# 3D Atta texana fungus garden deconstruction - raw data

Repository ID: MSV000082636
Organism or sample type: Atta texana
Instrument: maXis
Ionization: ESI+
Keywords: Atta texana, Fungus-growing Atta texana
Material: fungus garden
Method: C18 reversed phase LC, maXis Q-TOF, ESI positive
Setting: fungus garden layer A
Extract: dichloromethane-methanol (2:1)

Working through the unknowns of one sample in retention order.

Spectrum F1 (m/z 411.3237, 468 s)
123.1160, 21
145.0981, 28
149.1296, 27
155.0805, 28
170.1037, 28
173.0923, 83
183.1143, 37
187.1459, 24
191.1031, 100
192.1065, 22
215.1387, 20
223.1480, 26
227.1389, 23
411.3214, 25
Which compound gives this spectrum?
Ion formula C28H43O2+; adduct and structure open. This scan alone may not settle the call. Some main peaks are unassigned, so the spectrum may be mixed.

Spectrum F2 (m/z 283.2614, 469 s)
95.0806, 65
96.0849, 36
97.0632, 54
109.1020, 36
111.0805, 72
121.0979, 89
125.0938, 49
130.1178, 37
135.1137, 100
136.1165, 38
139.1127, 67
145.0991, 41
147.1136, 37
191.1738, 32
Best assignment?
Ion formula C18H35O2+; adduct and structure open. This scan alone may not settle the call. Some main peaks are unassigned, so the spectrum may be mixed.

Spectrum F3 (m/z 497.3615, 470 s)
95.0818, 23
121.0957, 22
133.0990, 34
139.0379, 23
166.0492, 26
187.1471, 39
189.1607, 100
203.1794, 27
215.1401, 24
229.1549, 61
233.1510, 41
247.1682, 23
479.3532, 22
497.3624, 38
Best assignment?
Ion formula C32H49O4+; adduct and structure open. This scan alone may not settle the call. Some main peaks are unassigned, so the spectrum may be mixed.

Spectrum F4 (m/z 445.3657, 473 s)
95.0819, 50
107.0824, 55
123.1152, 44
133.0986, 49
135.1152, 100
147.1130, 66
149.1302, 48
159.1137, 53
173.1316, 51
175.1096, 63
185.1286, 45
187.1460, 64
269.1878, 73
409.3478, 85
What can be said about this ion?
Ion formula C29H49O3+; adduct and structure open. This scan alone may not settle the call. Some main peaks are unassigned, so the spectrum may be mixed.

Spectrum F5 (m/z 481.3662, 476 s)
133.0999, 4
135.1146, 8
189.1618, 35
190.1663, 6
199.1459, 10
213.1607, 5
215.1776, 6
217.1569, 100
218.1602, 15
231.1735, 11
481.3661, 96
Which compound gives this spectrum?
Ion formula C32H49O3+; adduct and structure open. This scan alone may not settle the call.

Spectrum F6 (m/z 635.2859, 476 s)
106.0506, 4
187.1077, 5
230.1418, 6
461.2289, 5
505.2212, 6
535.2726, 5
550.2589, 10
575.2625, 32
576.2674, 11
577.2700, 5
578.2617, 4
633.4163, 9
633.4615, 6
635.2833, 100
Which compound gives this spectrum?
Ion formula probably C37H39N4O6+. This scan alone may not settle the call. Estimated probability 0.69.
Fragment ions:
  635.2833: C37H39N4O6+ (precursor)
  578.2617: C35H36N3O5+
  575.2625: C35H35N4O4+
  550.2589: C35H36NO5+
  535.2726: C33H35N4O3+
  505.2212: C31H29N4O3+
  461.2289: C27H31N3O4+•
  230.1418: C14H18N2O+•
  187.1077: C8H15N2O3+
  106.0506: C3H8NO3+

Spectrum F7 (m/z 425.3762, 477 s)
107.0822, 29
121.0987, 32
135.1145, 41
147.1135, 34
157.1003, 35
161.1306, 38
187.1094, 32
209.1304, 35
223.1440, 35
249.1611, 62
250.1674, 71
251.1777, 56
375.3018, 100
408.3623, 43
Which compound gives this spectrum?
By mass alone: 157.1003 C12H13+.

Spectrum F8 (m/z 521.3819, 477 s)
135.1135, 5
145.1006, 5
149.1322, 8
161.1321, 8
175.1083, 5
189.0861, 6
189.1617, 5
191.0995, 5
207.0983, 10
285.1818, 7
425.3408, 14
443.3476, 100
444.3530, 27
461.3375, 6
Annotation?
Ion formula probably C31H53O6+. This scan alone may not settle the call.

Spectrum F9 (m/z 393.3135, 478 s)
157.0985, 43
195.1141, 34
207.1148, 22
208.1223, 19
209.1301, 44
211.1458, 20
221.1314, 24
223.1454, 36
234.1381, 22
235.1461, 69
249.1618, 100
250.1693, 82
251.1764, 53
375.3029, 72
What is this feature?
Ion formula probably C28H41O+. Another ion of the same compound would help confirm this.

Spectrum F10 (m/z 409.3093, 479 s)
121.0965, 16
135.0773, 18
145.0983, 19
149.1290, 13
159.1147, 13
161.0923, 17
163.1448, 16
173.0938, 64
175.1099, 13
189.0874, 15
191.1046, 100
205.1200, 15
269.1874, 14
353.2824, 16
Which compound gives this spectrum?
Ion formula probably C28H41O2+. This scan alone may not settle the call. Some main peaks are unassigned, so the spectrum may be mixed.

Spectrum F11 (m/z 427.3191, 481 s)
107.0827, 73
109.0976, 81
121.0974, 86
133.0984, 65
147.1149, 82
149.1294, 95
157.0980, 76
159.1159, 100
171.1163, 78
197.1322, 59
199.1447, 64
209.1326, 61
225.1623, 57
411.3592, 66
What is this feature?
Ion formula probably C28H43O3+. This scan alone may not settle the call. Some main peaks are unassigned, so the spectrum may be mixed.

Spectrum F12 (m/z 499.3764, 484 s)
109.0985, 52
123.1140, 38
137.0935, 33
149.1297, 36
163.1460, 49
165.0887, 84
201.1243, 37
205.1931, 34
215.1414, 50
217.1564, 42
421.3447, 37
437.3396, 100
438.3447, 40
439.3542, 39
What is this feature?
Ion formula C32H51O4+; adduct and structure open. This scan alone may not settle the call. Some main peaks are unassigned, so the spectrum may be mixed.

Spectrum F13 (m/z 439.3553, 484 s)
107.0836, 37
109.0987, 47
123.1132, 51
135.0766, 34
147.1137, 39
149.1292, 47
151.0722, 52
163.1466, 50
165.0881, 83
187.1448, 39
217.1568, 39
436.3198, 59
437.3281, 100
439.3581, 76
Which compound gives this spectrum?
Ion formula C30H47O2+; adduct and structure open. This scan alone may not settle the call. Some main peaks are unassigned, so the spectrum may be mixed.

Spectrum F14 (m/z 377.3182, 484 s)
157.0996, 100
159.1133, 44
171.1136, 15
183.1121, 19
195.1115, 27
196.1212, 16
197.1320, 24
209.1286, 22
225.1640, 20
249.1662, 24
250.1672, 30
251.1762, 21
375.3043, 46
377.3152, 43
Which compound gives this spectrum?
Ion formula probably C28H41+. This scan alone may not settle the call.

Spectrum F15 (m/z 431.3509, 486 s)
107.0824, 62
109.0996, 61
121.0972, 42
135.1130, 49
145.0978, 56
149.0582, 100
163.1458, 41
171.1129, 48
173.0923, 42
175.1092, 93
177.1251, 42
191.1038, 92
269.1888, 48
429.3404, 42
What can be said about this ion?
Ion formula C28H47O3+; adduct and structure open. Some main peaks are unassigned, so the spectrum may be mixed.

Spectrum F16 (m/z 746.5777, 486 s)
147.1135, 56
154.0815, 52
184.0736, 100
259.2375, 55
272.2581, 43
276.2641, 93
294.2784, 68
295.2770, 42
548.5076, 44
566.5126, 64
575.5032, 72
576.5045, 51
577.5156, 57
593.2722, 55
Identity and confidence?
Losses from the precursor: C6H12O6 to 566.5126.

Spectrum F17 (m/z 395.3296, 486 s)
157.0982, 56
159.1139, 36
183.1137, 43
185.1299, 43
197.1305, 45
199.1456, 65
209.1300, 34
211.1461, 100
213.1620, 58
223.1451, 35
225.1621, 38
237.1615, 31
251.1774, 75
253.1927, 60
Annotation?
Ion formula probably C28H43O+. Another ion of the same compound would help confirm this. Some main peaks are unassigned, so the spectrum may be mixed.

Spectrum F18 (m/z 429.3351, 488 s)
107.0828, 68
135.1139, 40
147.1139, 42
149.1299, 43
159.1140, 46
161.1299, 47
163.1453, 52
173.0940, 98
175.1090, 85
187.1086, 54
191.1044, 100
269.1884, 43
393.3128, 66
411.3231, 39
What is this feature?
Ion formula C28H45O3+; adduct and structure open. This scan alone may not settle the call. Some main peaks are unassigned, so the spectrum may be mixed.

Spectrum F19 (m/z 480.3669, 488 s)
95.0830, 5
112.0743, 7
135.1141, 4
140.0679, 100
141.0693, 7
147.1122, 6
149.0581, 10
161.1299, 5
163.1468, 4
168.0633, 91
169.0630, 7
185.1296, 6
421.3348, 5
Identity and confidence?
Ion formula probably C28H50NO5+. This scan alone may not settle the call. Some main peaks are unassigned, so the spectrum may be mixed.

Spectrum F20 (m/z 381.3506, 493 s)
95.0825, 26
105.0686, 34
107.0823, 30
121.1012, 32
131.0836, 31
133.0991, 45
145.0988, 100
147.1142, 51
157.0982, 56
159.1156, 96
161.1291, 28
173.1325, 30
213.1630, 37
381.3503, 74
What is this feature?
By mass alone: 173.1325 C13H17+.

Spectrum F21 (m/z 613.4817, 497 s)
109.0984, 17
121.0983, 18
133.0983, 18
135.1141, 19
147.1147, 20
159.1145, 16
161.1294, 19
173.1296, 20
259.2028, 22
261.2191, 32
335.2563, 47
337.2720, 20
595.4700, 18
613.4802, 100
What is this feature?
Ion formula C39H65O5+; adduct and structure open. This scan alone may not settle the call. Some main peaks are unassigned, so the spectrum may be mixed.

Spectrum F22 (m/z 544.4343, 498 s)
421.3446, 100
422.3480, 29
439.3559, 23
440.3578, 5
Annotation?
Ion C34H58NO4+, likely [M+NH4]+ of C34H54O4; structure open. Some main peaks are unassigned, so the spectrum may be mixed.

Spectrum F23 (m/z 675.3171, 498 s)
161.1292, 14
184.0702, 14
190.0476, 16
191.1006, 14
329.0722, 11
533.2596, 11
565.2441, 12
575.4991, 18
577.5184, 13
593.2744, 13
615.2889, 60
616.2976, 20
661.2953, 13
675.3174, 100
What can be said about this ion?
Ion formula probably C40H43N4O6+. This scan alone may not settle the call. Estimated probability 0.70.
Fragment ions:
  675.3174: C40H43N4O6+ (precursor)
  593.2744: C35H37N4O5+
  565.2441: C33H33N4O5+
  533.2596: C38H33N2O+
  161.1292: C7H17N2O2+

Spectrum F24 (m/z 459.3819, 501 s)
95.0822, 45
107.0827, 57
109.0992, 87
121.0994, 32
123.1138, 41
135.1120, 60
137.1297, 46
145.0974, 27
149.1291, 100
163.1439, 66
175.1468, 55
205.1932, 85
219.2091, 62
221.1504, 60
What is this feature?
Ion formula probably C30H51O3+. Another ion of the same compound would help confirm this. Some main peaks are unassigned, so the spectrum may be mixed.

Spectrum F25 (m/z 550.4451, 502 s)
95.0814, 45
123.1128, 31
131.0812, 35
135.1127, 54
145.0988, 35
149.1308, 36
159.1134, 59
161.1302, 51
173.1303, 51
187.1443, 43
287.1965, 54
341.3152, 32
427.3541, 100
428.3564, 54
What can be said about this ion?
By mass alone: 135.1127 C5H15N2O2+, 131.0812 C5H11N2O2+.

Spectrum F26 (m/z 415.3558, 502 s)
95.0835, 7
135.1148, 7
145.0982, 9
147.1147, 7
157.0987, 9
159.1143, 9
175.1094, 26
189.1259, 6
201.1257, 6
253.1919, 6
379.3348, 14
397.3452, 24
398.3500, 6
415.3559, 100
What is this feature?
Ion formula C28H47O2+; adduct and structure open. This scan alone may not settle the call.

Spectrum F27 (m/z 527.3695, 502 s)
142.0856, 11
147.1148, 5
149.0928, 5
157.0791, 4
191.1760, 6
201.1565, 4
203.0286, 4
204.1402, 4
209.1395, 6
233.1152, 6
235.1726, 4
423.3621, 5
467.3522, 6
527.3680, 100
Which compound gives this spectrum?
Ion formula probably C31H52NaO5+.

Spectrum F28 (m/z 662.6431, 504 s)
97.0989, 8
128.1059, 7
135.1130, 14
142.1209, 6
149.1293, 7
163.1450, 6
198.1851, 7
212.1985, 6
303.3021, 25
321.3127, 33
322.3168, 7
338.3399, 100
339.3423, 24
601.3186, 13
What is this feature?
Ion formula probably C43H84NO3+. This scan alone may not settle the call.

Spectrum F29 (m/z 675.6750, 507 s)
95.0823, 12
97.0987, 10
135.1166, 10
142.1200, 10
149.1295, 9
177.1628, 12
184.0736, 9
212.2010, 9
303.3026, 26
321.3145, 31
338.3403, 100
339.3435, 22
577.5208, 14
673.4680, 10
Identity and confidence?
Ion formula probably C44H87N2O2+. Another ion of the same compound would help confirm this. Estimated probability 0.84.
Fragment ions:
  338.3403: C22H44NO+
  321.3145: C22H41O+
  212.2010: C13H26NO+
  177.1628: C13H21+
  135.1166: C10H15+
